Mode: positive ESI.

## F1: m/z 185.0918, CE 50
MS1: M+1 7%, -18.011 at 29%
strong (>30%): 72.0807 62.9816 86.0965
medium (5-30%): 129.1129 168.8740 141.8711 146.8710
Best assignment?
Ion formula C8H13N2O3+; adduct and structure open. A better scan would help confirm this. Observed at 8.2 min.

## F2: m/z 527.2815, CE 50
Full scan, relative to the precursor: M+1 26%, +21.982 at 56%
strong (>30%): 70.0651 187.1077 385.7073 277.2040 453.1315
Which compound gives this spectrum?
Likely formula C23H38N6O8 ([M+H]+, ion C23H39N6O8+). A better scan would help confirm this. Observed at 8.2 min.
Annotated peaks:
- 70.0651 C4H8N+
- 187.1077 C8H15N2O3+
- 277.2040 C17H27NO2+•

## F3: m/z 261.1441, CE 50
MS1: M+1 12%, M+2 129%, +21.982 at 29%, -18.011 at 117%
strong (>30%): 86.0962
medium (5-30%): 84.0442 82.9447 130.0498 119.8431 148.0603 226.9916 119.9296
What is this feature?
[M+H]+ of C11H20N2O5; probably Leu-Glu, CC(C)CC(N)C(=O)NC(CCC(=O)O)C(=O)O or a near isomer. Observed at 8.2 min.
Annotated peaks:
- 84.0442 C4H6NO+
- 86.0962 C5H12N+
- 130.0498 C5H8NO3+
- 148.0603 C5H10NO4+
Candidates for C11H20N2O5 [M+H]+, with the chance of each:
- Leu-Glu, CC(C)CC(N)C(=O)NC(CCC(=O)O)C(=O)O (0.87)
- none of these (0.13)

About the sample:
Sample origin: Escherichia coli
Mass spectrometer: Thermo Orbitrap Exploris 240
Dose: 4x MIC
Strain: clinical isolate
Material: culture supernatant
Time: 2 h
Data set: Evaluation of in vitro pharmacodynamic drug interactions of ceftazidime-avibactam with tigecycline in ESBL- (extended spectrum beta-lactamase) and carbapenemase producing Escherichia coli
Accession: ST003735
